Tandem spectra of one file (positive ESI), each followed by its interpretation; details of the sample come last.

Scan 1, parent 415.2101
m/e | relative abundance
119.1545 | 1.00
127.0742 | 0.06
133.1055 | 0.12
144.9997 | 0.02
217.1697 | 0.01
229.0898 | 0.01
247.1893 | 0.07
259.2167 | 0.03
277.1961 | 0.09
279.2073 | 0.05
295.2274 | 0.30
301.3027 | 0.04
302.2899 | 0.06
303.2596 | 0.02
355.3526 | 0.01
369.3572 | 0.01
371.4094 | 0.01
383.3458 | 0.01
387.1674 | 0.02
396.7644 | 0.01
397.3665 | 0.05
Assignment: Best ion formula, uncertain: C22H32NaO6+. A better scan would help confirm this. Some main peaks are unassigned, so the spectrum may be mixed. Retention 11.4 min.

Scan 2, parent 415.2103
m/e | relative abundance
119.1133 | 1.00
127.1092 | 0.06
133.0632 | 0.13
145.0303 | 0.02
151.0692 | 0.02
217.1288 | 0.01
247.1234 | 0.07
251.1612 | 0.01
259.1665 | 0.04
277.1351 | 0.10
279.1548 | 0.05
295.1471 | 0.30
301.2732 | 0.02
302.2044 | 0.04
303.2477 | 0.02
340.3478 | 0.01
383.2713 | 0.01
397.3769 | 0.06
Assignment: Best ion formula, uncertain: C24H31O6+. A better scan would help confirm this. Some main peaks are unassigned, so the spectrum may be mixed. Retention 11.4 min.

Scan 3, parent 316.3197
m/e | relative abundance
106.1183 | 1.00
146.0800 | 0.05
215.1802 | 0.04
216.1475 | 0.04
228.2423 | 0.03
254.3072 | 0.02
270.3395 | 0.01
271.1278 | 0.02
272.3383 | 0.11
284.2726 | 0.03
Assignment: Best ion formula, uncertain: C19H42NO2+. A better scan would help confirm this. Some main peaks are unassigned, so the spectrum may be mixed. Retention 11.4 min.

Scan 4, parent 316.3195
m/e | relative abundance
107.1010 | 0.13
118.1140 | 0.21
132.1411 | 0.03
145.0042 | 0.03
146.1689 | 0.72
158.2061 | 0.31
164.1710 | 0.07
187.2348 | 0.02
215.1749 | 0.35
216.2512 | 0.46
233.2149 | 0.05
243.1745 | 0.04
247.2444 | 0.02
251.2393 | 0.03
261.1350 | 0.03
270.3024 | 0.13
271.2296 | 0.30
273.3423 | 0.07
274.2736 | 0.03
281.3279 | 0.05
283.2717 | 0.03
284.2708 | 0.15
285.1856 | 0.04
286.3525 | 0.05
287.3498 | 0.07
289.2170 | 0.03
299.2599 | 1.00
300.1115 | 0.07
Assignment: Best ion formula, uncertain: C19H42NO2+. A better scan would help confirm this. Some main peaks are unassigned, so the spectrum may be mixed. Retention 11.3 min.

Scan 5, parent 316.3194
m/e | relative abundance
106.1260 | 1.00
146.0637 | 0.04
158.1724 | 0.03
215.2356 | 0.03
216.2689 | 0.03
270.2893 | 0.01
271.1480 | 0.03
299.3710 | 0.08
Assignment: Best ion formula, uncertain: C19H42NO2+. A better scan would help confirm this. Some main peaks are unassigned, so the spectrum may be mixed. Retention 11.3 min.

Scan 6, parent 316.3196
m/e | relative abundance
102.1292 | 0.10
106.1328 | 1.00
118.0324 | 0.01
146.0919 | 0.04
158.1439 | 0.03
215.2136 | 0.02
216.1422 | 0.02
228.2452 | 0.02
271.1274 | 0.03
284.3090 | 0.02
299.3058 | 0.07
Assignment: Best ion formula, uncertain: C19H42NO2+. A better scan would help confirm this. Some main peaks are unassigned, so the spectrum may be mixed. Retention 11.3 min.

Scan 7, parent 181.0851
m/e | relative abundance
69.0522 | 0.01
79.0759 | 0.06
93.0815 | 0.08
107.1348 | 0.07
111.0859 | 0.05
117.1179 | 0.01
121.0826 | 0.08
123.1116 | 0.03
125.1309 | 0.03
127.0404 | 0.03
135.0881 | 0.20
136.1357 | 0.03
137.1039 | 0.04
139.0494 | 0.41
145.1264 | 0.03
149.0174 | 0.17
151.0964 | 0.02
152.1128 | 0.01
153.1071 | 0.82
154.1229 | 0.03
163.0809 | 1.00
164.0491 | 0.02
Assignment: Best ion formula, uncertain: C10H13O3+. A better scan would help confirm this. Some main peaks are unassigned, so the spectrum may be mixed. Retention 11.3 min.

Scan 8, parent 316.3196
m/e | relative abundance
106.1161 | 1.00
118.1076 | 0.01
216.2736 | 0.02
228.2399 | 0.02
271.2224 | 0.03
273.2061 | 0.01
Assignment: Best ion formula, uncertain: C19H42NO2+. A better scan would help confirm this. Some main peaks are unassigned, so the spectrum may be mixed. Retention 11.3 min.

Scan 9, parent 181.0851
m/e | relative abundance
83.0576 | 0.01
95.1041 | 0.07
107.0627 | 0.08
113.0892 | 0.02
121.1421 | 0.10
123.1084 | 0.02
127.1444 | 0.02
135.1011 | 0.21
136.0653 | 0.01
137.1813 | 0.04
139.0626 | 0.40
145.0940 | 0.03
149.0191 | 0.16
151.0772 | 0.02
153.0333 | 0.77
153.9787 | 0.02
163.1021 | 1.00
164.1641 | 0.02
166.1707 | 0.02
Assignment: Best ion formula, uncertain: C10H13O3+. A better scan would help confirm this. Some main peaks are unassigned, so the spectrum may be mixed. Retention 11.3 min.

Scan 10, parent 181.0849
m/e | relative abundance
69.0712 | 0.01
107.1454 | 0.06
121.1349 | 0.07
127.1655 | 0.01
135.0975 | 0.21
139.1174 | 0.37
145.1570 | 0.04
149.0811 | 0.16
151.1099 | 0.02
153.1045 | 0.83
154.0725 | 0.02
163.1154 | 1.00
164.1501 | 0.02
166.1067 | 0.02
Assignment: Best ion formula, uncertain: C10H13O3+. A better scan would help confirm this. Some main peaks are unassigned, so the spectrum may be mixed. Retention 11.3 min.

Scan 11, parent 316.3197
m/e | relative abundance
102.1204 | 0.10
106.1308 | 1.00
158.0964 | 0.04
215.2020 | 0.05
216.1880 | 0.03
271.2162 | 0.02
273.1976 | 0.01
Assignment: Best ion formula, uncertain: C19H42NO2+. A better scan would help confirm this. Some main peaks are unassigned, so the spectrum may be mixed. Retention 11.4 min.

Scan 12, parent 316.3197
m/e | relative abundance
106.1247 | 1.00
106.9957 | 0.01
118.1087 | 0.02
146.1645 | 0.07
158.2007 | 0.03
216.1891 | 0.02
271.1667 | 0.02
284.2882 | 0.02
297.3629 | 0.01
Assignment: Best ion formula, uncertain: C19H42NO2+. A better scan would help confirm this. Some main peaks are unassigned, so the spectrum may be mixed. Retention 11.3 min.

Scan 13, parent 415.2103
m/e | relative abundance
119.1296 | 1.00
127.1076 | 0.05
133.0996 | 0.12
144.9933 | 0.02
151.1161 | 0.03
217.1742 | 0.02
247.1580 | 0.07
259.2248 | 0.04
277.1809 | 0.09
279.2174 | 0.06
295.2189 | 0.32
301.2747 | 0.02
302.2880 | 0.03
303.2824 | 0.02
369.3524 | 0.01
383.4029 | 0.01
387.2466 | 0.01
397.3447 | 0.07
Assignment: Best ion formula, uncertain: C22H32NaO6+. A better scan would help confirm this. Some main peaks are unassigned, so the spectrum may be mixed. Retention 11.3 min.

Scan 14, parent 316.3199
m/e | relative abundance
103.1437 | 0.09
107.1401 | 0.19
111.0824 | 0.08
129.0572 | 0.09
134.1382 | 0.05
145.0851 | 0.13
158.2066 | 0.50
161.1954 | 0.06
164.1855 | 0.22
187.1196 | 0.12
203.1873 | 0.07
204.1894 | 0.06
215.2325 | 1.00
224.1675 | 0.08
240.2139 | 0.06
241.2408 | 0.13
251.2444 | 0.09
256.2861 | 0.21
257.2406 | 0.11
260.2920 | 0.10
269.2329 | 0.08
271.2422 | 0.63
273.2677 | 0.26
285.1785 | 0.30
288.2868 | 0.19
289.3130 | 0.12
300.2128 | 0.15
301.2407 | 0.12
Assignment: Neutral losses: C2H4 to 288.2868. Best ion formula, uncertain: C19H42NO2+. A better scan would help confirm this. Some main peaks are unassigned, so the spectrum may be mixed. Retention 11.4 min.

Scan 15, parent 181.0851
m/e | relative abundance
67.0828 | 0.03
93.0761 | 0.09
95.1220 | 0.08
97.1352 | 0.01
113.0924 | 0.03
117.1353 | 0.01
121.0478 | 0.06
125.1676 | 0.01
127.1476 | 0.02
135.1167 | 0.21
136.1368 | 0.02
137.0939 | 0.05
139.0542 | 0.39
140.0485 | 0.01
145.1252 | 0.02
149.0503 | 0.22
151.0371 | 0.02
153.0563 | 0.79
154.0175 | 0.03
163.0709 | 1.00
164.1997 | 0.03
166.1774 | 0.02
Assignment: Best ion formula, uncertain: C10H13O3+. A better scan would help confirm this. Some main peaks are unassigned, so the spectrum may be mixed. Retention 11.3 min.

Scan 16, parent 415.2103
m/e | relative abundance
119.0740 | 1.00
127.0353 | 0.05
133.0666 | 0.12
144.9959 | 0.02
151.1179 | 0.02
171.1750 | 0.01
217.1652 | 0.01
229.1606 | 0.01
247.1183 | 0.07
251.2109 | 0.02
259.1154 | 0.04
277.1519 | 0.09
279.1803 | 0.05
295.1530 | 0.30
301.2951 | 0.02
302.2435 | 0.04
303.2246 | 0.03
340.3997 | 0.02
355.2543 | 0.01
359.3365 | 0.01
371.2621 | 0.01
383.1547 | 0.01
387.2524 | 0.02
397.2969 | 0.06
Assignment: Best ion formula, uncertain: C24H31O6+. A better scan would help confirm this. Some main peaks are unassigned, so the spectrum may be mixed. Retention 11.4 min.

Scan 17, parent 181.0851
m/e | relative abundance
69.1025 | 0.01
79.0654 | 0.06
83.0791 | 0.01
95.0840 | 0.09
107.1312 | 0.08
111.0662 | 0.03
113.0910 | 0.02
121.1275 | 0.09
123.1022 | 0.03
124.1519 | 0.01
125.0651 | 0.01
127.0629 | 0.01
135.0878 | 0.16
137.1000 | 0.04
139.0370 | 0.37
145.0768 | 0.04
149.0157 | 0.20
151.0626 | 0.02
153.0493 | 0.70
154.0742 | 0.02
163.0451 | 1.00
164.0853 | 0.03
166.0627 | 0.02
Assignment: Neutral losses: C3H6 to 139.0370. Best ion formula, uncertain: C10H13O3+. A better scan would help confirm this. Some main peaks are unassigned, so the spectrum may be mixed. Retention 11.4 min.

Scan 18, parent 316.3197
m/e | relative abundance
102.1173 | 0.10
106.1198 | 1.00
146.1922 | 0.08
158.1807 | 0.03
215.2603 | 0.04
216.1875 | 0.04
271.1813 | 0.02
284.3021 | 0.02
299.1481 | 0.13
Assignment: Best ion formula, uncertain: C19H42NO2+. A better scan would help confirm this. Some main peaks are unassigned, so the spectrum may be mixed. Retention 11.4 min.

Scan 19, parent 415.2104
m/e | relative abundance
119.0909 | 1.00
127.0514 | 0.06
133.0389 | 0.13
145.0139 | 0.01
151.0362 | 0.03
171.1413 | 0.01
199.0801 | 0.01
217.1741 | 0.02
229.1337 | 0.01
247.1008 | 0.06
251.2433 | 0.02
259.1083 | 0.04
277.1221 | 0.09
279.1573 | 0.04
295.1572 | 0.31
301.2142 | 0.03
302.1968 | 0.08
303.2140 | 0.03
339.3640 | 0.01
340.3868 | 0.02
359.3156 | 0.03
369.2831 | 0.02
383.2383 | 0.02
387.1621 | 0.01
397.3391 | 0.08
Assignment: Best ion formula, uncertain: C24H31O6+. A better scan would help confirm this. Retention 11.4 min.

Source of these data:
Organism or sample type: Homo sapiens
MS platform: LTQ Orbitrap Velos (Thermo Scientific)
Material: maternal plasma
Study: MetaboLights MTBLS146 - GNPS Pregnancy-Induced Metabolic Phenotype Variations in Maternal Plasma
